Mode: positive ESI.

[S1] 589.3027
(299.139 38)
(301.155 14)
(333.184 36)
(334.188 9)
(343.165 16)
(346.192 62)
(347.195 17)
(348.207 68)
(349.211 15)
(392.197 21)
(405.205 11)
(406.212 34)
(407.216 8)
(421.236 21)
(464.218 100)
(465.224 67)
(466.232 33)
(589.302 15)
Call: Likely formula C33H40N4O6 ([M+H]+, ion C33H41N4O6+). Class: Tetrapyrroles and derivatives. It comes off at 3.8 min.
Structure candidates for C33H40N4O6 [M+H]+, most likely first: 10% CC=C1C(=CC2=NC(=Cc3[nH]c(CC4NC(=O)C(CC)=C4C)c(C)c3CCC(=O)O)C(CCC(=O)O)=C2C)NC(=O)C1C (in silico); 90% something else
Assigned peaks: m/z 299.139 C17H19N2O3+; m/z 301.155 C17H21N2O3+; m/z 333.184 C21H23N3O+•; m/z 343.165 C19H23N2O4+; m/z 346.192 C22H24N3O+; m/z 348.207 C22H26N3O+; m/z 392.197 C23H26N3O3+ loss of C10H15NO3; m/z 405.205 C24H27N3O3+•; m/z 406.212 C24H28N3O3+ loss of C9H13NO3; m/z 421.236 C25H31N3O3+•; m/z 464.218 C26H30N3O5+ loss of C7H11NO; m/z 589.302 C33H41N4O6+ precursor

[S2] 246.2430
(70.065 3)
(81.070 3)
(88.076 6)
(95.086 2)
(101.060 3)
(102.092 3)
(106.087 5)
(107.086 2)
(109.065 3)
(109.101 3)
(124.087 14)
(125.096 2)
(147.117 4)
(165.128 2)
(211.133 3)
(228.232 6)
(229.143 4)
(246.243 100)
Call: Ion formula probably C14H32NO2+. A better scan would help confirm this. It comes off at 3.8 min.
Structure candidates for C14H28O2 [M+NH4]+, most likely first: 18% Myristic acid, CCCCCCCCCCCCCC(=O)O; 82% something else
Assigned peaks: m/z 70.065 C4H8N+ loss of C10H24O2; m/z 81.070 C6H9+ loss of C8H23NO2; m/z 88.076 C4H10NO+ loss of C10H22O; m/z 95.086 C7H11+ loss of C7H21NO2; m/z 101.060 C5H9O2+ loss of C9H23N; m/z 102.092 C5H12NO+ loss of C9H20O; m/z 106.087 C4H12NO2+ loss of C10H20; m/z 107.086 C8H11+ loss of C6H21NO2; m/z 109.101 C8H13+ loss of C6H19NO2; m/z 125.096 C8H13O+ loss of C6H19NO; m/z 228.232 C14H30NO+ loss of H2O; m/z 246.243 C14H32NO2+ precursor

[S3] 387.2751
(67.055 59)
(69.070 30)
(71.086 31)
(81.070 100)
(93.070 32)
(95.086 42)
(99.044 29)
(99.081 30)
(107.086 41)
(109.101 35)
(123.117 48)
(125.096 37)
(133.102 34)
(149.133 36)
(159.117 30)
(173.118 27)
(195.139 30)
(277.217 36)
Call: Likely formula C21H38O6 ([M+H]+, ion C21H39O6+). It comes off at 3.8 min.
Assigned peaks: m/z 67.055 C5H7+; m/z 69.070 C5H9+; m/z 71.086 C5H11+; m/z 81.070 C6H9+; m/z 93.070 C7H9+; m/z 95.086 C7H11+; m/z 99.044 C5H7O2+; m/z 99.081 C6H11O+; m/z 107.086 C8H11+; m/z 109.101 C8H13+; m/z 123.117 C9H15+; m/z 125.096 C8H13O+; m/z 133.102 C10H13+; m/z 149.133 C11H17+; m/z 159.117 C12H15+; m/z 173.118 C9H17O3+; m/z 195.139 C12H19O2+ loss of C9H20O4; m/z 277.217 C18H29O2+ loss of C3H10O4

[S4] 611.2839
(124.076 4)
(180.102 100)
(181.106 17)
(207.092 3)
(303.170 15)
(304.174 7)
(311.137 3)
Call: Likely formula C33H40N4O6 ([M+Na]+, ion C33H40N4NaO6+). Class: Tetrapyrroles and derivatives. A better scan would help confirm this. It comes off at 3.8 min.
Structure candidates for C33H40N4O6 [M+Na]+, most likely first: 17% C=CC1=C(C)C(Cc2[nH]c(Cc3[nH]c(CC4NC(=O)C(C)=C4C=C)c(C)c3CCC(=O)O)c(CCC(=O)O)c2C)NC1=O; 83% something else
Assigned peaks: m/z 124.076 C7H10NO+; m/z 180.102 C10H14NO2+; m/z 303.170 C17H23N2O3+

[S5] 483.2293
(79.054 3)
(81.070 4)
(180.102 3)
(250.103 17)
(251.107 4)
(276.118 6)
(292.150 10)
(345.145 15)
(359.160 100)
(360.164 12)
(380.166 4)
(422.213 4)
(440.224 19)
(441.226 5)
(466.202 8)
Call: [M+H]+ of C27H31FN2O5; best candidate, uncertain: CC(C)c1c(C(N)=O)c(-c2ccccc2)c(-c2ccc(F)cc2)n1CCC(O)CC(O)CC(=O)O. Class: Pyrroles. It comes off at 3.8 min.
Structure candidates, most likely first: 64% CC(C)c1c(C(N)=O)c(-c2ccccc2)c(-c2ccc(F)cc2)n1CCC(O)CC(O)CC(=O)O as [M+H]+; 4% CC(C)n1c(CCC(O)CC(O)CC(=O)O)c(-c2ccc(F)cc2)c(-c2ccccc2)c1C(N)=O as [M+H]+; 4% CC(C)c1c(C(=O)O)c(-c2ccccc2)c(-c2ccc(F)cc2)n1CCC1CC(O)CC(=O)O1 as [M+NH4]+; 28% something else
Assigned peaks: m/z 81.070 C6H9+; m/z 250.103 C17H13FN+; m/z 276.118 C19H15FN+; m/z 292.150 C20H19FN+ loss of C7H13NO5; m/z 345.145 C18H21N2O5+ loss of C9H11F; m/z 359.160 C19H23N2O5+ loss of C8H9F; m/z 440.224 C26H31FNO4+ loss of HNCO; m/z 466.202 C27H29FNO5+ loss of NH3

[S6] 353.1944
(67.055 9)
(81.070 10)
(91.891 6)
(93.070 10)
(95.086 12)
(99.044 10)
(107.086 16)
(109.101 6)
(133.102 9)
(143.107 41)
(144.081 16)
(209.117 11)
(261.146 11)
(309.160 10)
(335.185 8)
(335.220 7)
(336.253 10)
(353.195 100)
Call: Ion formula probably C17H30NaO6+. Another ion of the same compound would help confirm this. It comes off at 3.8 min.
Assigned peaks: m/z 67.055 C5H7+; m/z 81.070 C6H9+; m/z 93.070 C7H9+; m/z 95.086 C7H11+; m/z 99.044 C5H7O2+; m/z 107.086 C8H11+; m/z 109.101 C8H13+; m/z 133.102 C10H13+; m/z 143.107 C8H15O2+; m/z 209.117 C12H17O3+ loss of C5H13NaO3; m/z 261.146 C14H22NaO3+ loss of C3H8O3; m/z 353.195 C17H30NaO6+ precursor

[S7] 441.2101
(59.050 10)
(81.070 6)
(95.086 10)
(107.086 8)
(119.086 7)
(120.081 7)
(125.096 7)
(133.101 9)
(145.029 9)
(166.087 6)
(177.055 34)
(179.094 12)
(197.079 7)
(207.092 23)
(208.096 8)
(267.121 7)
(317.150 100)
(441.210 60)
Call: Ion formula C20H34NaO9+; adduct and structure open. A better scan would help confirm this. Some main peaks are unassigned, so the spectrum may be mixed. It comes off at 3.8 min.

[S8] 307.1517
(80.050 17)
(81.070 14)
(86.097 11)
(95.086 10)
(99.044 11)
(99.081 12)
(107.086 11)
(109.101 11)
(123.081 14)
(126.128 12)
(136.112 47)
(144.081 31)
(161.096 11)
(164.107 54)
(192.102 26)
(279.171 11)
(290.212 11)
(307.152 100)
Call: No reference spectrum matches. No formula scored well. Low-mass fragments fit 164.107 C10H14NO+, 144.081 C10H10N+, 136.112 C9H14N+, 126.128 C8H16N+, 123.081 C8H11O+, 109.101 C8H13+, 107.086 C8H11+, 99.081 C6H11O+, 99.044 C5H7O2+, 95.086 C7H11+, 86.097 C5H12N+, 81.070 C6H9+, 80.050 C5H6N+. Commonly read as 86.097 (leucine or isoleucine immonium), though other structures fit. It comes off at 3.9 min.

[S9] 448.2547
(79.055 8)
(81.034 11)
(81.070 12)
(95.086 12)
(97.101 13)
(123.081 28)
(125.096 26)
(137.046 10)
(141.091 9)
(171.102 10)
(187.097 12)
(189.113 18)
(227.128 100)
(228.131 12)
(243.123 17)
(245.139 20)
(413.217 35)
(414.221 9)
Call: Ion formula probably C21H38NO9+. It comes off at 3.9 min.
Assigned peaks: m/z 79.055 C6H7+; m/z 81.034 C5H5O+; m/z 81.070 C6H9+; m/z 95.086 C7H11+; m/z 97.101 C7H13+; m/z 123.081 C8H11O+; m/z 125.096 C8H13O+; m/z 141.091 C8H13O2+; m/z 171.102 C9H15O3+; m/z 187.097 C9H15O4+; m/z 189.113 C9H17O4+; m/z 227.128 C12H19O4+; m/z 243.123 C12H19O5+; m/z 245.139 C12H21O5+; m/z 413.217 C21H33O8+ loss of H2O + NH3

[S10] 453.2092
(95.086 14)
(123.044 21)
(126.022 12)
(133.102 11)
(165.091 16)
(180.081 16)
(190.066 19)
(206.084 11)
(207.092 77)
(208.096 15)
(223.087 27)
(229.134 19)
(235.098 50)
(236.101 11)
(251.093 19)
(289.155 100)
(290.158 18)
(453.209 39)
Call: Ion formula probably C21H34NaO9+. A better scan would help confirm this. It comes off at 3.9 min.

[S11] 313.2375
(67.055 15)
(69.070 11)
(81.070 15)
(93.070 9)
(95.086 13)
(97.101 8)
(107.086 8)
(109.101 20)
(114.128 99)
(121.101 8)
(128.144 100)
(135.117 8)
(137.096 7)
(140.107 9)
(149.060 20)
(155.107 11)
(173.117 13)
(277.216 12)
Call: Likely formula C18H32O4 ([M+H]+, ion C18H33O4+). It comes off at 3.9 min.

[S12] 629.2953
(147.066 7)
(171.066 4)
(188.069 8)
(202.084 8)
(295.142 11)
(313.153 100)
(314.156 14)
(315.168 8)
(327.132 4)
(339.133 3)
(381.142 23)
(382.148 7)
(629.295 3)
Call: Likely formula C33H42N4O7 ([M+Na]+, ion C33H42N4NaO7+). Class: Tetrapyrroles and derivatives. It comes off at 3.9 min.
Assigned peaks: m/z 188.069 C9H11NNaO2+; m/z 202.084 C10H13NNaO2+; m/z 295.142 C16H20N2NaO2+; m/z 313.153 C16H22N2NaO3+; m/z 315.168 C16H24N2NaO3+; m/z 629.295 C33H42N4NaO7+ precursor

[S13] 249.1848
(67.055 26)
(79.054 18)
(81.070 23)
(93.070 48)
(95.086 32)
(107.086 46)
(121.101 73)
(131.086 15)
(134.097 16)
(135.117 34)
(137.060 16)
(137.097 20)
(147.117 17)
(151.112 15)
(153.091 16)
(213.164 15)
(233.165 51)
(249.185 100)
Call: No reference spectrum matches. No formula scored well. Losses from the precursor: 2 H2O to 213.164. Low-mass fragments fit 153.091 C9H13O2+, 151.112 C10H15O+, 147.117 C11H15+, 137.097 C9H13O+, 137.060 C8H9O2+, 135.117 C10H15+, 131.086 C10H11+, 121.101 C9H13+, 107.086 C8H11+, 95.086 C7H11+, 93.070 C7H9+, 81.070 C6H9+, 79.054 C6H7+, 67.055 C5H7+. It comes off at 3.9 min.

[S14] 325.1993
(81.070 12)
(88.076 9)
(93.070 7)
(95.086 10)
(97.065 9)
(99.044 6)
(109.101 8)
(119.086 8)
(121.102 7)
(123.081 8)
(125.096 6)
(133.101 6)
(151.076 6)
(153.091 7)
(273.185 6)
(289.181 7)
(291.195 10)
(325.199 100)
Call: Likely formula C16H30O5 ([M+Na]+, ion C16H30NaO5+). Another ion of the same compound would help confirm this. It comes off at 3.9 min.
Assigned peaks: m/z 81.070 C6H9+; m/z 93.070 C7H9+; m/z 95.086 C7H11+; m/z 97.065 C6H9O+; m/z 99.044 C5H7O2+; m/z 109.101 C8H13+; m/z 119.086 C9H11+; m/z 121.102 C9H13+; m/z 123.081 C8H11O+; m/z 125.096 C8H13O+; m/z 133.101 C10H13+ loss of C6H17NaO5; m/z 151.076 C9H11O2+ loss of C7H19NaO3; m/z 153.091 C9H13O2+ loss of C7H17NaO3; m/z 325.199 C16H30NaO5+ precursor

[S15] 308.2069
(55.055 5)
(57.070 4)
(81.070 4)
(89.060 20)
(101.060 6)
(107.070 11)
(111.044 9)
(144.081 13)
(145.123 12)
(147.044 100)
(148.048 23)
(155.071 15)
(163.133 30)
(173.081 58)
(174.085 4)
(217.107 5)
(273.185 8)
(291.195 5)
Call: [M+NH4]+ of C14H26O6; best candidate, uncertain: 6-[2-(2-butoxyethoxy)ethoxy]-6-oxohexanoic acid, CCCCOCCOCCOC(=O)CCCCC(=O)O. It comes off at 3.9 min.
Structure candidates for C14H26O6 [M+NH4]+, most likely first: 64% 6-[2-(2-butoxyethoxy)ethoxy]-6-oxohexanoic acid, CCCCOCCOCCOC(=O)CCCCC(=O)O; 36% something else
Assigned peaks: m/z 55.055 C4H7+; m/z 57.070 C4H9+; m/z 81.070 C6H9+; m/z 89.060 C4H9O2+; m/z 101.060 C5H9O2+; m/z 107.070 C4H11O3+; m/z 111.044 C6H7O2+ loss of C8H23NO4; m/z 145.123 C8H17O2+ loss of C6H13NO4; m/z 147.044 C9H7O2+ loss of C5H23NO4; m/z 155.071 C8H11O3+ loss of C6H19NO3; m/z 163.133 C8H19O3+ loss of C6H11NO3

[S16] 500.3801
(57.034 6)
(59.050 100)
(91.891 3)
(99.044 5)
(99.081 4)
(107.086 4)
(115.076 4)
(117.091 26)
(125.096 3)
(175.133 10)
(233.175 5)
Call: [M+NH4]+ of C24H50O9; best candidate, uncertain: PPG (8), CC(O)COC(C)COC(C)COC(C)COC(C)COC(C)COC(C)COC(C)CO. It comes off at 4.0 min.
Structure candidates for C24H50O9 [M+NH4]+, most likely first: 57% PPG (8), CC(O)COC(C)COC(C)COC(C)COC(C)COC(C)COC(C)COC(C)CO; 8% CC(O)COC(C)COC(C)COC(C)COCC(C)OCC(C)OCC(C)OCC(C)O; 35% something else
Assigned peaks: m/z 57.034 C3H5O+; m/z 59.050 C3H7O+; m/z 99.044 C5H7O2+; m/z 107.086 C8H11+; m/z 115.076 C6H11O2+; m/z 117.091 C6H13O2+; m/z 175.133 C9H19O3+; m/z 233.175 C12H25O4+

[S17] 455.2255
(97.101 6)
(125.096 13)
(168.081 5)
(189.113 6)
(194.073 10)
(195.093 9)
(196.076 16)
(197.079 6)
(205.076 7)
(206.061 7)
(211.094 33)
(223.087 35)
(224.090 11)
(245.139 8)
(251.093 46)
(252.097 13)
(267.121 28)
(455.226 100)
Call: Ion formula C21H36NaO9+; adduct and structure open. A better scan would help confirm this. It comes off at 4.0 min.

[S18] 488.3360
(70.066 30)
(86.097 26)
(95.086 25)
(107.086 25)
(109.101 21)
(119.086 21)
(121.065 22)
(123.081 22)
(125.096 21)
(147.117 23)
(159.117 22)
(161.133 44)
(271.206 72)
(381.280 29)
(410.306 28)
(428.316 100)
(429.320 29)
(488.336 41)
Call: Ion formula probably C29H46NO5+. A better scan would help confirm this. It comes off at 4.0 min.
Assigned peaks: m/z 70.066 C4H8N+; m/z 86.097 C5H12N+; m/z 95.086 C7H11+; m/z 107.086 C8H11+; m/z 109.101 C8H13+; m/z 119.086 C9H11+; m/z 121.065 C8H9O+; m/z 123.081 C8H11O+; m/z 125.096 C8H13O+; m/z 147.117 C11H15+; m/z 159.117 C12H15+; m/z 161.133 C12H17+; m/z 271.206 C19H27O+; m/z 381.280 C26H37O2+ loss of C3H9NO3; m/z 410.306 C27H40NO2+ loss of C2H6O3; m/z 428.316 C27H42NO3+ loss of C2H4O2; m/z 488.336 C29H46NO5+ precursor

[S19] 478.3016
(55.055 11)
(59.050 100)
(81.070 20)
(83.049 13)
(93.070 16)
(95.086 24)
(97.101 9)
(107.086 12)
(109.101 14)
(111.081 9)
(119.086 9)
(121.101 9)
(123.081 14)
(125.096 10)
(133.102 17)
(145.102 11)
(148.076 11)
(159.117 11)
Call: Likely formula C23H40O9 ([M+NH4]+, ion C23H44NO9+). A better scan would help confirm this. It comes off at 4.0 min.
Assigned peaks: m/z 55.055 C4H7+; m/z 59.050 C3H7O+; m/z 81.070 C6H9+; m/z 83.049 C5H7O+; m/z 93.070 C7H9+; m/z 95.086 C7H11+; m/z 97.101 C7H13+; m/z 107.086 C8H11+; m/z 109.101 C8H13+; m/z 111.081 C7H11O+; m/z 119.086 C9H11+; m/z 121.101 C9H13+; m/z 123.081 C8H11O+; m/z 125.096 C8H13O+; m/z 133.102 C10H13+; m/z 145.102 C11H13+; m/z 159.117 C12H15+

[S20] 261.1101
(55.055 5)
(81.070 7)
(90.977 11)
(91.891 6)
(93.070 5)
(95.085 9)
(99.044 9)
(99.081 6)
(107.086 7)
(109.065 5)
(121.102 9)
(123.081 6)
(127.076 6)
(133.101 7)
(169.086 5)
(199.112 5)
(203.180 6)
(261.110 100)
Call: Likely formula C13H18O4 ([M+Na]+, ion C13H18NaO4+). Class: Benzene and substituted derivatives. Another ion of the same compound would help confirm this. It comes off at 4.1 min.
Assigned peaks: m/z 55.055 C4H7+; m/z 81.070 C6H9+ loss of C7H9NaO4; m/z 93.070 C7H9+ loss of C6H9NaO4; m/z 95.085 C7H11+ loss of C6H7NaO4; m/z 99.044 C5H7O2+ loss of C8H11NaO2; m/z 99.081 C6H11O+ loss of C7H7NaO3; m/z 107.086 C8H11+ loss of C5H7NaO4; m/z 109.065 C7H9O+ loss of C6H9NaO3; m/z 121.102 C9H13+ loss of C4H5NaO4; m/z 123.081 C8H11O+ loss of C5H7NaO3; m/z 127.076 C7H11O2+ loss of C6H7NaO2; m/z 133.101 C10H13+ loss of C3H5NaO4; m/z 169.086 C9H13O3+ loss of C4H5NaO; m/z 261.110 C13H18NaO4+ precursor

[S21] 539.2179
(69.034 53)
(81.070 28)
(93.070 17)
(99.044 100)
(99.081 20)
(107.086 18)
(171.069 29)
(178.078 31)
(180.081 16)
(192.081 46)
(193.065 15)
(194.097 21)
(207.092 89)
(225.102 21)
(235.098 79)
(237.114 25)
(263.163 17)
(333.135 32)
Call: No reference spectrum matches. No formula scored well. Low-mass fragments fit 107.086 C8H11+, 99.081 C6H11O+, 99.044 C5H7O2+, 93.070 C7H9+, 81.070 C6H9+, 69.034 C4H5O+. It comes off at 4.1 min.

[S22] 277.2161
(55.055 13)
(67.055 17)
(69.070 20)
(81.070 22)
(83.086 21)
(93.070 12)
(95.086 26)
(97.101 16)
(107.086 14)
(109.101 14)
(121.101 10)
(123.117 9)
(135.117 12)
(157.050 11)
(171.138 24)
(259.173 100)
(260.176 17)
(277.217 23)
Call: Ion formula C18H29O2+; adduct and structure open. It comes off at 4.1 min.
Assigned peaks: m/z 55.055 C4H7+; m/z 67.055 C5H7+; m/z 69.070 C5H9+; m/z 81.070 C6H9+ loss of C12H20O2; m/z 83.086 C6H11+ loss of C12H18O2; m/z 93.070 C7H9+ loss of C11H20O2; m/z 95.086 C7H11+ loss of C11H18O2; m/z 97.101 C7H13+ loss of C11H16O2; m/z 107.086 C8H11+ loss of C10H18O2; m/z 109.101 C8H13+ loss of C10H16O2; m/z 121.101 C9H13+ loss of C9H16O2; m/z 123.117 C9H15+ loss of C9H14O2; m/z 135.117 C10H15+ loss of C8H14O2; m/z 171.138 C10H19O2+ loss of C8H10; m/z 277.217 C18H29O2+ precursor

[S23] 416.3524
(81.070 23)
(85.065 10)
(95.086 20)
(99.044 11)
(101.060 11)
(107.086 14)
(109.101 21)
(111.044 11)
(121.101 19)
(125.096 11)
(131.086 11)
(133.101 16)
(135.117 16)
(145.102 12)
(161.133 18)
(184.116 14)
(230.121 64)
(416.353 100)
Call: Ion formula probably C27H46NO2+. Class: Steroids and steroid derivatives. It comes off at 4.1 min.
Assigned peaks: m/z 81.070 C6H9+; m/z 85.065 C5H9O+; m/z 95.086 C7H11+; m/z 99.044 C5H7O2+; m/z 101.060 C5H9O2+; m/z 107.086 C8H11+; m/z 109.101 C8H13+; m/z 111.044 C6H7O2+; m/z 121.101 C9H13+; m/z 125.096 C8H13O+; m/z 131.086 C10H11+; m/z 133.101 C10H13+; m/z 135.117 C10H15+; m/z 145.102 C11H13+; m/z 161.133 C12H17+; m/z 416.353 C27H46NO2+ precursor

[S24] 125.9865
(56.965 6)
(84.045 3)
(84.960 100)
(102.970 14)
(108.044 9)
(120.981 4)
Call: Probably not a sample metabolite as such: calcium adduct ion, CaC3H4NO2+. It comes off at 4.1 min.

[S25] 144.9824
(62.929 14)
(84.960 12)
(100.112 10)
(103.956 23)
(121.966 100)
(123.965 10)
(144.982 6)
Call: Likely inorganic or metal-containing ion. It comes off at 4.2 min.

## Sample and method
Organism or sample type: Homo sapiens
MS platform: Q Exactive
Study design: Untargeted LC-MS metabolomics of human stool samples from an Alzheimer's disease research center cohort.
Material: stool
Project: U19 Stanford ADRC Samples
Keywords: metabolomics, stool samples
